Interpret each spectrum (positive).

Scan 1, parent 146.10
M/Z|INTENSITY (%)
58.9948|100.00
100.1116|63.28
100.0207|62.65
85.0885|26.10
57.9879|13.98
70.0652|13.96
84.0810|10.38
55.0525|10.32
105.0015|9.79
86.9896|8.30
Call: Likely inorganic or metal-containing ion. This scan alone may not settle the call. Confidence 0.78. It comes off at 1.6 min.

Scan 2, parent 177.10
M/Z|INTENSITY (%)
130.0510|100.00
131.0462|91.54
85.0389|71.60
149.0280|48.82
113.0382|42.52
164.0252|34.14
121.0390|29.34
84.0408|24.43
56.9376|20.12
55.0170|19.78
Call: Likely inorganic or metal-containing ion. This scan alone may not settle the call. Confidence 0.78. It comes off at 1.6 min.

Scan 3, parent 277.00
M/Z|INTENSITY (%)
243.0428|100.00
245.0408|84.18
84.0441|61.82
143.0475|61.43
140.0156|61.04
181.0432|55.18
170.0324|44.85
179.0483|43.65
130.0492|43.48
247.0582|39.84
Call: Likely inorganic or metal-containing ion. This scan alone may not settle the call. Confidence 0.78. It comes off at 1.6 min.

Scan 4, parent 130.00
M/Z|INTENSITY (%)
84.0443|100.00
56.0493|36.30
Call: Likely inorganic or metal-containing ion. This scan alone may not settle the call. Confidence 0.78. It comes off at 1.6 min.

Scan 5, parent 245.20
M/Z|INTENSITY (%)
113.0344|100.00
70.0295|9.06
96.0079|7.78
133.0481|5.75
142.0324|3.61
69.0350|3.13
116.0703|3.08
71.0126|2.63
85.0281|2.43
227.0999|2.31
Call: Likely inorganic or metal-containing ion. This scan alone may not settle the call. Confidence 0.78. It comes off at 1.6 min.

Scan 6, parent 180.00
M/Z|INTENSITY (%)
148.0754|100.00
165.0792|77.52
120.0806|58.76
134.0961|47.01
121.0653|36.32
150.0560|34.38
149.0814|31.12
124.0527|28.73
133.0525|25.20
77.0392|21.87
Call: Likely inorganic or metal-containing ion. This scan alone may not settle the call. Confidence 0.78. It comes off at 1.7 min.

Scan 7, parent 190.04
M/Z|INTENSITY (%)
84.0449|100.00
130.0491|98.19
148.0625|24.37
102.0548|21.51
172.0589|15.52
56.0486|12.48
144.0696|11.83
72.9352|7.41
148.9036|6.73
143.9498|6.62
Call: Likely inorganic or metal-containing ion. This scan alone may not settle the call. Confidence 0.78. It comes off at 1.7 min.

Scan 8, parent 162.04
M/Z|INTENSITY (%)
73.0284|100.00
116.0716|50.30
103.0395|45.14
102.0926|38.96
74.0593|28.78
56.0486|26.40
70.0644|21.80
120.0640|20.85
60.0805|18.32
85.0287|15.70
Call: By mass alone: 85.0287 C4H5O2+, 73.0284 C3H5O2+. Often a marker: 85.0287 (the acylcarnitine marker); isomers are possible. No confident formula. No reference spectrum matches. It comes off at 1.7 min.

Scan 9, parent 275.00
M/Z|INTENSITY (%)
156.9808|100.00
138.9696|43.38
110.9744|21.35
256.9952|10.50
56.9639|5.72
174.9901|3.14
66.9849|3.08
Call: Likely inorganic or metal-containing ion. Confidence 0.80. It comes off at 1.8 min.

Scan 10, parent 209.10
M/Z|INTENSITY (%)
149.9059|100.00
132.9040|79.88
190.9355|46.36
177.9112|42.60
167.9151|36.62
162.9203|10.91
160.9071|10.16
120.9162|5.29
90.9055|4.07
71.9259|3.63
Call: Likely inorganic or metal-containing ion. Confidence 0.80. It comes off at 1.9 min.

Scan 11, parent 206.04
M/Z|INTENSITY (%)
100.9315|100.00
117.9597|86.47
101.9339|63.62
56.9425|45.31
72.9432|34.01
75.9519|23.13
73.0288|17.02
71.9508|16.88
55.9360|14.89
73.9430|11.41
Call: Likely inorganic or metal-containing ion. This scan alone may not settle the call. Confidence 0.78. It comes off at 2.0 min.

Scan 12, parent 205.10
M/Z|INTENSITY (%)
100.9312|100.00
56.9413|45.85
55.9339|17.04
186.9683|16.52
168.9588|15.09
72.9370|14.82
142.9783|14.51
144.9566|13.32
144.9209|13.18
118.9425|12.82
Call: Likely inorganic or metal-containing ion. Confidence 0.80. It comes off at 2.1 min.

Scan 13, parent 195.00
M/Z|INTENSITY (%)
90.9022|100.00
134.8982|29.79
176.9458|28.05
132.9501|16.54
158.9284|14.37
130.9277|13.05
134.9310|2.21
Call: Likely inorganic or metal-containing ion. Confidence 0.80. It comes off at 2.1 min.

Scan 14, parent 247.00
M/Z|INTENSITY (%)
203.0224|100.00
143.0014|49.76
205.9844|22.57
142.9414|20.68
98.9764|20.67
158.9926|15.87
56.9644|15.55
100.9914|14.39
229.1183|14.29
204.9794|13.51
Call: Likely inorganic or metal-containing ion. This scan alone may not settle the call. Confidence 0.78. It comes off at 2.1 min.

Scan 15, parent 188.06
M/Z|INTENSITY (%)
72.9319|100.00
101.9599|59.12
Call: Likely inorganic or metal-containing ion. This scan alone may not settle the call. Confidence 0.78. It comes off at 2.1 min.

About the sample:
Organism: Mus musculus
MS platform: ABI Sciex 5600 TripleTOF
Sample metadata: material: serum; treatment: none (chow diet); genotype: wild type; chromatography: Reversed phase; ACQUITY UPLC BEH C18 (100 x 2.1mm,1.7um)
Data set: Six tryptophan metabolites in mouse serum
